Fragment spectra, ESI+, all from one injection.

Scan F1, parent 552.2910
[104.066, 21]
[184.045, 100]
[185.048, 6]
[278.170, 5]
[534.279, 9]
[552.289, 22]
Formula candidates: C27H42N3O9+ (68% of fragment height). Retention time: 2.7 min.

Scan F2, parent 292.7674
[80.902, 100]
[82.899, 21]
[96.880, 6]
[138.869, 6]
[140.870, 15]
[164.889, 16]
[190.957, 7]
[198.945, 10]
Likely inorganic or metal-containing ion. This scan alone may not settle the call. Retention time: 0.3 min.

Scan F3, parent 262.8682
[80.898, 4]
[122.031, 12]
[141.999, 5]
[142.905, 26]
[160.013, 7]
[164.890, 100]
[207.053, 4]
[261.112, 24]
Likely inorganic or metal-containing ion. Retention time: 0.4 min.

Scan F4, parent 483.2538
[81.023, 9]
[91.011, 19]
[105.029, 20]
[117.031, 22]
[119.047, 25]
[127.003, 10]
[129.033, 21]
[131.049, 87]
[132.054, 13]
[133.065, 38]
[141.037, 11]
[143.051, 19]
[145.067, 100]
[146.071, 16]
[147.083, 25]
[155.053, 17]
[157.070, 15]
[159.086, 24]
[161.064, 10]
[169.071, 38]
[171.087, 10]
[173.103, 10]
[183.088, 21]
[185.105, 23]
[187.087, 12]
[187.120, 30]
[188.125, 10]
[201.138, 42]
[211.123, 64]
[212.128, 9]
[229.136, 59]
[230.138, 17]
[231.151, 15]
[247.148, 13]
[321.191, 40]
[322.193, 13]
Low-mass fragments fit 173.103 C6H13N4O2+, 171.087 C6H11N4O2+, 127.003 C5H3O4+. Retention time: 2.8 min.

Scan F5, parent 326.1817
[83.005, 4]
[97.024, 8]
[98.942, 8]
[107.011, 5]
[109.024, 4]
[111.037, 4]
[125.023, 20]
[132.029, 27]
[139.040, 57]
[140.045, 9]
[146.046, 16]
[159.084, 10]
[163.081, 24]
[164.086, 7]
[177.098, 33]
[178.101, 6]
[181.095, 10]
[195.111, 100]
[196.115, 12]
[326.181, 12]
Low-mass fragments fit 125.023 C6H5O3+. Retention time: 2.4 min.

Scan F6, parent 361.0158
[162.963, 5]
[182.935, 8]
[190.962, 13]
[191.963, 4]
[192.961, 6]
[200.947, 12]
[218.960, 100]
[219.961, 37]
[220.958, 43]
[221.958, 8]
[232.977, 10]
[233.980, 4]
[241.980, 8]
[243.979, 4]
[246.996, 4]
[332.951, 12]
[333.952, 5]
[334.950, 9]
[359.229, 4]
Likely inorganic or metal-containing ion. Retention time: 0.2 min.

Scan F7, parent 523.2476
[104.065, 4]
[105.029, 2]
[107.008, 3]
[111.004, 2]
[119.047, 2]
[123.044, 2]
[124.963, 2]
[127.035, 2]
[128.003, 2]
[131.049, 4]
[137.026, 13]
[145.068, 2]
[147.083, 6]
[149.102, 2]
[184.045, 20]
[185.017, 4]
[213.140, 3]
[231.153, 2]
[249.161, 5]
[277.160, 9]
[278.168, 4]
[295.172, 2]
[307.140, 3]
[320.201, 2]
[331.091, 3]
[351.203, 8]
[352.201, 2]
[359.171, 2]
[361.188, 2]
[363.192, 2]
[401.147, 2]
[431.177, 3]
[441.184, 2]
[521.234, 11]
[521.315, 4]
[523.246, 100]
Low-mass fragments fit 131.049 C9H7O+, 123.044 C7H7O2+. Retention time: 2.8 min.

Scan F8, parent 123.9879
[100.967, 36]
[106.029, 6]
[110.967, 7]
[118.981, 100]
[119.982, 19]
Likely inorganic or metal-containing ion. Retention time: 0.2 min.

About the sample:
Species: Pseudo-nitzschia multistriata
MS platform: impact HD
Material: cells (endometabolome)
Title: Pseudo-nitzschia multistriata
MassIVE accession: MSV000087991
